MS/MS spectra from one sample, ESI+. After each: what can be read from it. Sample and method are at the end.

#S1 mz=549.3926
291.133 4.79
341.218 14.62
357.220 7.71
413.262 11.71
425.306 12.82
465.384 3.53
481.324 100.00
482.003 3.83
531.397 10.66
Best ion formula, uncertain: C36H53O4+. Much of the strong signal is not assigned to this ion. Elutes at 12.9 min.

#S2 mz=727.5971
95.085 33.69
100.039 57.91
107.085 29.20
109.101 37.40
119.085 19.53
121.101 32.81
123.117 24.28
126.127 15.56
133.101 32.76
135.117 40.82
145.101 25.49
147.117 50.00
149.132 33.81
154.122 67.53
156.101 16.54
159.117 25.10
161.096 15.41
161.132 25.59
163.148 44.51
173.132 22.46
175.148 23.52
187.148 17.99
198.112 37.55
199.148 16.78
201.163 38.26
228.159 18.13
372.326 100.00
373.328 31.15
Fragments with one fitting formula: 173.132 C13H17+, 163.148 C12H19+, 161.132 C12H17+, 159.117 C12H15+, 156.101 C8H14NO2+, 154.122 C9H16NO+, 149.132 C11H17+, 147.117 C11H15+, 145.101 C11H13+, 135.117 C10H15+, 133.101 C10H13+, 126.127 C8H16N+, 123.117 C9H15+, 121.101 C9H13+, 119.085 C9H11+, 109.101 C8H13+, 107.085 C8H11+, 100.039 C4H6NO2+, 95.085 C7H11+. Tentative formulas, best first: C45H79N2O5+ (score 0.32, explains 95%). Elutes at 12.9 min.

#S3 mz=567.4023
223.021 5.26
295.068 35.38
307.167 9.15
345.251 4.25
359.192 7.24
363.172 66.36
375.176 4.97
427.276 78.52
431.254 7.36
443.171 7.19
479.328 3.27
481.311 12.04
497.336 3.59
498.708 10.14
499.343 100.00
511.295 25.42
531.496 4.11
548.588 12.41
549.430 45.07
Best ion formula, uncertain: C36H55O5+. Much of the strong signal is not assigned to this ion. Elutes at 12.8 min.

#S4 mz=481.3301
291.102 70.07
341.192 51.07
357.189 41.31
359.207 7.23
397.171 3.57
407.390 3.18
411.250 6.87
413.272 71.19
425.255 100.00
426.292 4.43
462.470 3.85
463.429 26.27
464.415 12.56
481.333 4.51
Best ion formula, uncertain: C31H45O4+. A better scan would help confirm this. Much of the strong signal is not assigned to this ion. Elutes at 12.9 min.

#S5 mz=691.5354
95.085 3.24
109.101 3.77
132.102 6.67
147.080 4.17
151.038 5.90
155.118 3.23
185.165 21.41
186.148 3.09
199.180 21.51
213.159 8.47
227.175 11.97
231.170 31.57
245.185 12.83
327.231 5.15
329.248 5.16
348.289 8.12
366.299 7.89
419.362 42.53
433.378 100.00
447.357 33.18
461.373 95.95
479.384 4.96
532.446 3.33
Reads as inorganic or metal-containing ion. A better scan would help confirm this. Elutes at 12.7 min.

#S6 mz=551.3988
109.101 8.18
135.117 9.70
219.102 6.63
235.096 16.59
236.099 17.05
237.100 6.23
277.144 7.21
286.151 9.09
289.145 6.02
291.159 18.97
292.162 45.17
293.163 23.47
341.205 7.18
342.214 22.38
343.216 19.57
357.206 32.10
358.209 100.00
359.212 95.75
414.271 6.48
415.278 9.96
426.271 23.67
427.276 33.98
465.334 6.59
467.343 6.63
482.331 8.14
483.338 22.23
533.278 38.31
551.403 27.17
Best ion formula, uncertain: C36H53O4+. The selected precursor is its M+2 isotope peak. Elutes at 12.8 min.

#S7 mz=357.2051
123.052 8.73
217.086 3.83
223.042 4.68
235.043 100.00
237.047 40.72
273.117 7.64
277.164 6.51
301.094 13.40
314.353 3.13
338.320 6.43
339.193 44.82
Composition C22H29O4+; not identified further. A better scan would help confirm this. Much of the strong signal is not assigned to this ion. Elutes at 12.9 min.

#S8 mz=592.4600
124.006 12.10 (C2H6NO3S+)
258.242 13.71 (C15H32NO2+)
334.240 100.00 (C17H36NO3S+)
352.251 31.08 (C17H38NO4S+)
574.449 46.22 (C32H64NO5S+ (H2O lost))
[M+H]+ of C32H65NO6S; a weak lead is CC(C)CCCCCCCCCCCC(O)C(CS(=O)(=O)O)NC(=O)C(O)CCCCCCCCCCC(C)C or something close to it. Class: Fatty Acyls. Elutes at 12.7 min.
Ranked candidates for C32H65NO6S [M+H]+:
40% CC(C)CCCCCCCCCCCC(O)C(CS(=O)(=O)O)NC(=O)C(O)CCCCCCCCCCC(C)C
10% CCCCCCCCCCCCCCC(O)C(CS(=O)(=O)O)NC(=O)C(O)CCCCCCCCCCCCC
50% something else

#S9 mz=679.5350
132.102 6.60 (C6H14NO2+)
199.180 27.29 (C11H23N2O+)
200.164 4.11 (C11H22NO2+)
227.175 12.07 (C12H23N2O2+)
245.186 32.81 (C12H25N2O3+)
322.273 5.47 (C20H36NO2+)
340.283 3.70
407.362 80.96 (C25H47N2O2+)
421.379 4.58 (C26H49N2O2+)
435.357 100.00 (C26H47N2O3+)
449.373 6.76 (C27H49N2O3+)
453.368 7.15 (C26H49N2O4+)
679.538 3.08 (C38H71N4O6+ (precursor))
Best ion formula, uncertain: C38H71N4O6+. Elutes at 13.0 min.

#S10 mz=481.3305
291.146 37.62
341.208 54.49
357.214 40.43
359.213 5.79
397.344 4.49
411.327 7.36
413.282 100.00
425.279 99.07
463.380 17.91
Best ion formula, uncertain: C31H45O4+. A better scan would help confirm this. Much of the strong signal is not assigned to this ion. Elutes at 12.7 min.

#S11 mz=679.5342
132.102 4.46 (C6H14NO2+)
199.180 25.12 (C11H23N2O+)
200.164 3.19
227.175 10.36 (C12H23N2O2+)
245.186 20.72 (C12H25N2O3+)
322.273 5.23 (C20H36NO2+)
340.285 4.40 (C20H38NO3+)
407.362 93.16 (C25H47N2O2+)
435.357 100.00 (C26H47N2O3+)
453.369 5.57 (C26H49N2O4+)
520.448 3.49
679.542 10.35 (C38H71N4O6+ (precursor))
Best ion formula, uncertain: C38H71N4O6+. Elutes at 12.8 min.

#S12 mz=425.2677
95.085 2.65 (C7H11+)
109.101 2.92 (C8H13+)
123.116 1.86 (C9H15+)
133.101 1.84 (C10H13+)
135.117 2.93 (C10H15+)
203.180 2.14 (C15H23+)
209.081 3.70 (C11H13O4+)
217.085 2.55 (C13H13O3+)
219.101 9.84 (C13H15O3+)
221.080 9.84 (C12H13O4+)
225.232 4.70
226.216 17.53
235.096 14.28 (C13H15O4+ (C14H22 lost))
237.112 6.33 (C13H17O4+ (C14H20 lost))
243.243 9.60
247.096 1.82 (C14H15O4+ (C13H22 lost))
285.148 32.96 (C18H21O3+ (C9H16O lost))
289.144 2.70 (C17H21O4+ (C10H16 lost))
301.144 2.01 (C18H21O4+ (C9H16 lost))
303.159 11.09 (C18H23O4+ (C9H14 lost))
341.210 43.02 (C22H29O3+ (C5H8O lost))
351.195 2.33 (C23H27O3+ (C4H10O lost))
357.205 8.55 (C22H29O4+ (C5H8 lost))
365.210 2.28 (C24H29O3+ (C3H8O lost))
369.205 11.33 (C23H29O4+ (C4H8 lost))
407.258 9.64 (C27H35O3+ (H2O lost))
407.332 5.83
425.268 100.00 (C27H37O4+ (precursor))
Best ion formula, uncertain: C27H37O4+. Elutes at 12.8 min.

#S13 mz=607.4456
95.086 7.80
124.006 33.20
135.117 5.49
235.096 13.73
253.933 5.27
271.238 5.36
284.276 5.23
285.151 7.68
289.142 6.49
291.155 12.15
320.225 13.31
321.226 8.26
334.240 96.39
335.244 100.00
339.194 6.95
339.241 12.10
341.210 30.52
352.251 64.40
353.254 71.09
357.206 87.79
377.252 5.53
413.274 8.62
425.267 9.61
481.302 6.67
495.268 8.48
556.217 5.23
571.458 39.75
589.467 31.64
Fragments with one fitting formula: 135.117 C10H15+, 95.086 C7H11+. Tentative formulas, best first: C38H59N2O4+ (score 0.18, explains 71%). Elutes at 12.8 min.

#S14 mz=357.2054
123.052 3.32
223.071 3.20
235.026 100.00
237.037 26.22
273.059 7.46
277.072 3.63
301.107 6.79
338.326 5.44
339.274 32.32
Composition C22H29O4+; not identified further. A better scan would help confirm this. Much of the strong signal is not assigned to this ion. Elutes at 12.7 min.

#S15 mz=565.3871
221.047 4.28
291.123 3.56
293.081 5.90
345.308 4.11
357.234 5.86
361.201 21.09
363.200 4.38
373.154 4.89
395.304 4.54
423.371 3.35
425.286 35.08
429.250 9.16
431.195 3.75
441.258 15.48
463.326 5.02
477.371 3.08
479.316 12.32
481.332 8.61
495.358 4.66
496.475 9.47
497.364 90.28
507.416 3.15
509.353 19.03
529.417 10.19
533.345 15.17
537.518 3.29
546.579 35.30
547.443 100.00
Composition C36H53O5+; not identified further. A better scan would help confirm this. Much of the strong signal is not assigned to this ion. Elutes at 12.9 min.

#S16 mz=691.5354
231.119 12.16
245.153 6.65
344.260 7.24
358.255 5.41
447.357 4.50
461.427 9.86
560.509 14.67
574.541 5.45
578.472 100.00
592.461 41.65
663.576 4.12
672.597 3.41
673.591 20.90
Reads as inorganic or metal-containing ion. A better scan would help confirm this. Elutes at 12.7 min.

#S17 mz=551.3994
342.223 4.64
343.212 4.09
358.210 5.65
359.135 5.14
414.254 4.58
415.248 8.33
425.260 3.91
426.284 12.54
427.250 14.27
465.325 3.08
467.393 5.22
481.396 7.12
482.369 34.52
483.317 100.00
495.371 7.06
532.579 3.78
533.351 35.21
Best ion formula, uncertain: C36H53O4+. The selected precursor is its M+2 isotope peak. Elutes at 12.7 min.

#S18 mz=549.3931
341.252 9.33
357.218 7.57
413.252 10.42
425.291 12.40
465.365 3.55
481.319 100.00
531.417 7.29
Best ion formula, uncertain: C36H53O4+. A better scan would help confirm this. Much of the strong signal is not assigned to this ion. Elutes at 12.7 min.

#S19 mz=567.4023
135.117 4.00
167.034 5.69 (C8H7O4+)
219.101 3.52
223.096 40.75 (C12H15O4+)
235.096 4.92 (C13H15O4+)
239.091 100.00 (C12H15O5+)
277.143 3.51
279.159 4.26 (C16H23O4+)
285.148 4.52 (C18H21O3+)
289.143 8.63 (C17H21O4+)
291.159 16.60 (C17H23O4+)
295.154 68.75 (C16H23O5+)
307.154 6.35 (C17H23O5+)
341.211 7.47 (C22H29O3+)
345.205 10.93 (C21H29O4+)
357.205 28.71 (C22H29O4+)
359.221 9.74 (C22H31O4+)
363.216 7.20 (C21H31O5+)
375.216 28.47 (C22H31O5+ (C14H24 lost))
425.268 3.05
[M+H]+ of C36H54O5; a weak lead is Furoadhyperforin B, CCC(C)C(=O)C12C(=O)C3=C(OC(C(C)(C)O)C3)C(CC=C(C)C)(CC(CC=C(C)C)C1(C)CCC=C(C)C)C2=O or something close to it. Elutes at 12.8 min.

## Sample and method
Source given for the study: soil microbial community
Instrument: LTQ Orbitrap Velos Pro
Preparation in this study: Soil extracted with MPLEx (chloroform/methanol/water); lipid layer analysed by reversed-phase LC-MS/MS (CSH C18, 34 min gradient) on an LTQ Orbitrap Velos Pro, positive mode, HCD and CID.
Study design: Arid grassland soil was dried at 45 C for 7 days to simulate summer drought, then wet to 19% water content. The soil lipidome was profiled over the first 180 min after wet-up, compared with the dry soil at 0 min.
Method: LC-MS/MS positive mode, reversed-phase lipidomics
Material: arid grassland soil
Treatment: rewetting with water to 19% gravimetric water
Time: 10 min after wet-up
Study: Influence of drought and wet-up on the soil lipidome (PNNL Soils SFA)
Keywords: soil lipidomics, drought, wet-up
